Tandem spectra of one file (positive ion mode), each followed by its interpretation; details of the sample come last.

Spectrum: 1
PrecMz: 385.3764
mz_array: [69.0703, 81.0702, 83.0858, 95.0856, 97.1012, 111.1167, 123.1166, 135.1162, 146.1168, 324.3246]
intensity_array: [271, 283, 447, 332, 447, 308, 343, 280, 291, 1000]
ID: Small ions: 135.1162 C10H15+, 111.1167 C8H15+, 97.1012 C7H13+, 95.0856 C7H11+, 83.0858 C6H11+, 81.0702 C6H9+, 69.0703 C5H9+. Tentative formulas, best first: C23H49N2O2+, score 0.34. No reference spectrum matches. It comes off at 5.9 min.

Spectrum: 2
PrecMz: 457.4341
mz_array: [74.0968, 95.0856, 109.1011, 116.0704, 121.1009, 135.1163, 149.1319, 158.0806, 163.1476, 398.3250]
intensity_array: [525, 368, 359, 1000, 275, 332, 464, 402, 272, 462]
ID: Tentative formulas, best first: C27H57N2O3+, score 0.50. The first would be C27H56N2O3 as [M+H]+. Under C27H57N2O3+: fragments: 163.1476 C12H19+, 158.0806 C7H12NO3+, 149.1319 C11H17+, 135.1163 C10H15+, 116.0704 C5H10NO2+, 109.1011 C8H13+, 95.0856 C7H11+, 74.0968 C4H12N+. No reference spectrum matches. It comes off at 6.0 min.

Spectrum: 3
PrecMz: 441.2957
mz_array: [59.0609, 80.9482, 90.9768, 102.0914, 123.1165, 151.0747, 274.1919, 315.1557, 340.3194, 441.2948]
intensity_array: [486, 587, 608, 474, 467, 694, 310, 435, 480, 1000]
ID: Tentatively Diisononyl phthalate, CC(C)CCCCCCOC(=O)c1ccccc1C(=O)OCCCCCCC(C)C or a related isomer (C26H42O4, [M+Na]+). (p = 0.52). It comes off at 6.0 min.
Annotated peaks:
  441.2948: precursor
  315.1557: C17H24NaO4+
  274.1919: C18H26O2+•
  151.0747: C9H11O2+
Possible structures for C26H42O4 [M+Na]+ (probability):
  Diisononyl phthalate, CC(C)CCCCCCOC(=O)c1ccccc1C(=O)OCCCCCCC(C)C, p=0.52
  Dinonyl phthalate, CCCCCCCCCOC(=O)c1ccccc1C(=O)OCCCCCCCCC, p=0.05
  Bis(3,5,5-trimethylhexyl) phthalate, CC(CCOC(=O)c1ccccc1C(=O)OCCC(C)CC(C)(C)C)CC(C)(C)C, p=0.04
  something else, p=0.39

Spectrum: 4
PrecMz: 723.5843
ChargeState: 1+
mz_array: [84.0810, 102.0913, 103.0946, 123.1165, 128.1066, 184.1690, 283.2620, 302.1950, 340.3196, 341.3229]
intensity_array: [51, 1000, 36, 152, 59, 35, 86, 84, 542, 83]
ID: Best ion formula, uncertain: C42H79N2O7+. (p = 0.76). It comes off at 6.0 min.
Annotated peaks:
  340.3196: C21H42NO2+
  302.1950: C15H28NO5+
  283.2620: C18H35O2+
  128.1066: C7H14NO+
  102.0913: C5H12NO+
  84.0810: C5H10N+

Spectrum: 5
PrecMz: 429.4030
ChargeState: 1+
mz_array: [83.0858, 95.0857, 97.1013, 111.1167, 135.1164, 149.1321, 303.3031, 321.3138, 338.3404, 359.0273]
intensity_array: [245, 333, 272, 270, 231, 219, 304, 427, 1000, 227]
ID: Best ion formula, uncertain: C25H53N2O3+. (p = 0.78). It comes off at 6.1 min.
Annotated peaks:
  338.3404: C22H44NO+ (C3H9NO2 lost)
  321.3138: C22H41O+
  149.1321: C11H17+
  135.1164: C10H15+
  111.1167: C8H15+
  97.1013: C7H13+
  95.0857: C7H11+
  83.0858: C6H11+

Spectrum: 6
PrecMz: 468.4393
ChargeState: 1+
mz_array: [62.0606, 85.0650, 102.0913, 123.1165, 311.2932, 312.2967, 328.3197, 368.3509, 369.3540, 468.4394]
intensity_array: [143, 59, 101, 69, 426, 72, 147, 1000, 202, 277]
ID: Likely CCCCCCCCCCCCCCCCCC(=O)OCCN1C(C)(C)CC(O)CC1(C)C or a close isomer (C29H57NO3, [M+H]+). (p = 0.70). It comes off at 6.1 min.
Annotated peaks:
  468.4394: precursor
  368.3509: C23H46NO2+
  328.3197: C20H42NO2+
  311.2932: C20H39O2+
  102.0913: C5H12NO+
  85.0650: C5H9O+
  62.0606: C2H8NO+
Possible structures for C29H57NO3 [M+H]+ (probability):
  CCCCCCCCCCCCCCCCCC(=O)OCCN1C(C)(C)CC(O)CC1(C)C, p=0.70
  something else, p=0.30

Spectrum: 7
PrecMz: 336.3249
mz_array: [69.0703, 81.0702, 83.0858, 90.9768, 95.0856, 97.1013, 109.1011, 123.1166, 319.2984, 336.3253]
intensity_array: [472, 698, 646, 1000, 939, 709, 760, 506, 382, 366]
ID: Best ion formula, uncertain: C22H42NO+. (p = 0.72). It comes off at 6.2 min.
Annotated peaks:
  336.3253: precursor
  319.2984: C22H39O+ (NH3 lost)
  109.1011: C8H13+
  97.1013: C7H13+
  95.0856: C7H11+
  83.0858: C6H11+
  81.0702: C6H9+
  69.0703: C5H9+

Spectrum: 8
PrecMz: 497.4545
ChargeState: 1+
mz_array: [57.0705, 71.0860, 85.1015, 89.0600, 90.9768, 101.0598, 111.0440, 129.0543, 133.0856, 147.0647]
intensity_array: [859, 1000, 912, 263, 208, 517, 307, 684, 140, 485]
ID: Small ions: 133.0856 C6H13O3+, 129.0543 C6H9O3+, 111.0440 C6H7O2+, 101.0598 C5H9O2+, 89.0600 C4H9O2+, 85.1015 C6H13+, 71.0860 C5H11+, 57.0705 C4H9+. Often a marker: 89.0600 (polyethylene glycol unit); isomers are possible. No confident formula. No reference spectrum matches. It comes off at 6.2 min.

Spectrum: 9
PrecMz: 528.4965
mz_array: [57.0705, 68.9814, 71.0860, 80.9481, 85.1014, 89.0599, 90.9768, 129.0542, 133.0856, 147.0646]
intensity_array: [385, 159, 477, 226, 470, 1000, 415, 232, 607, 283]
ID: Best ion formula, uncertain: C32H66NO4+. Another ion of the same compound would help confirm this. (p = 0.61). It comes off at 6.2 min.
Annotated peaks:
  147.0646: C6H11O4+
  129.0542: C6H9O3+
  85.1014: C6H13+
  71.0860: C5H11+
  57.0705: C4H9+

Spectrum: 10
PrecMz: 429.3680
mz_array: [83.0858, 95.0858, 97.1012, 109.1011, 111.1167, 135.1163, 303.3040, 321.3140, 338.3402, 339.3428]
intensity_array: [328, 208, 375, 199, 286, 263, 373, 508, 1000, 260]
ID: Small ions: 135.1163 C10H15+, 111.1167 C8H15+, 109.1011 C8H13+, 97.1012 C7H13+, 95.0858 C7H11+, 83.0858 C6H11+. Tentative formulas, best first: C24H49N2O4+, score 0.29. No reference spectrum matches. It comes off at 6.2 min.

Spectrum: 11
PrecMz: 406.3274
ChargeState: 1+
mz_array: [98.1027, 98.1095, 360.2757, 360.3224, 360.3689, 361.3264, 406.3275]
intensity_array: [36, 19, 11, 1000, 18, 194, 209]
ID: Best ion formula, uncertain: C23H45NNaO3+. A better scan would help confirm this. (p = 0.82). It comes off at 6.2 min.
Annotated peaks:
  406.3275: precursor
  360.3224: C22H43NNaO+ (CH2O2 lost)

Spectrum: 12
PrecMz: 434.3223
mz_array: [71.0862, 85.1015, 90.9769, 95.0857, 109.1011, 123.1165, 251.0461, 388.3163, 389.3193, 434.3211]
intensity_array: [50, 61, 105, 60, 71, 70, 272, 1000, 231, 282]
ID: Small ions: 109.1011 C8H13+, 95.0857 C7H11+, 85.1015 C6H13+. No confident formula. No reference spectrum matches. It comes off at 6.2 min.

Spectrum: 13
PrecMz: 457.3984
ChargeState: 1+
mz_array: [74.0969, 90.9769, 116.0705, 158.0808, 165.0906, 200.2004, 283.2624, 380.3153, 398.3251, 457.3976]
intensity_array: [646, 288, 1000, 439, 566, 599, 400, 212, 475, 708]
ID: Best ion formula, uncertain: C26H53N2O4+. Another ion of the same compound would help confirm this. (p = 0.67). It comes off at 6.2 min.
Annotated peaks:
  457.3976: precursor
  398.3251: C23H44NO4+ (C3H9N lost)
  380.3153: C23H42NO3+ (C3H11NO lost)
  283.2624: C18H35O2+
  200.2004: C12H26NO+
  165.0906: C10H13O2+
  158.0808: C7H12NO3+
  116.0705: C5H10NO2+
  74.0969: C4H12N+

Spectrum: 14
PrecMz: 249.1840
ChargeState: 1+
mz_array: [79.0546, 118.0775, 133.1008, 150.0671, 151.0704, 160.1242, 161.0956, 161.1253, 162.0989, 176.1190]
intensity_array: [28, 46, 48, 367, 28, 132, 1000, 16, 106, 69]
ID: Ion C16H25O2+, likely [M+H]+ of C16H24O2; structure open. (p = 0.86). It comes off at 6.2 min.
Annotated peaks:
  161.0956: C11H13O+ (C5H12O lost)
  160.1242: C12H16+•
  150.0671: C9H10O2+•
  133.1008: C10H13+

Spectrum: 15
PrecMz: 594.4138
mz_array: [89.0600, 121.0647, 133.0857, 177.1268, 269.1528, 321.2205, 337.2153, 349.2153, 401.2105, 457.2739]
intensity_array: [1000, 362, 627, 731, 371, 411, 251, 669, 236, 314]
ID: Small ions: 133.0857 C6H13O3+, 121.0647 C8H9O+, 89.0600 C4H9O2+. Often a marker: 133.0857 (polyethylene glycol unit), 89.0600 (polyethylene glycol unit); isomers are possible. No confident formula. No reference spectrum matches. It comes off at 6.3 min.

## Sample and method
Organism: Mus musculus
Acquired on: Q Exactive Plus
Strain: Neuro-2a
Treatment: acetamiprid
Material: cells
Dataset: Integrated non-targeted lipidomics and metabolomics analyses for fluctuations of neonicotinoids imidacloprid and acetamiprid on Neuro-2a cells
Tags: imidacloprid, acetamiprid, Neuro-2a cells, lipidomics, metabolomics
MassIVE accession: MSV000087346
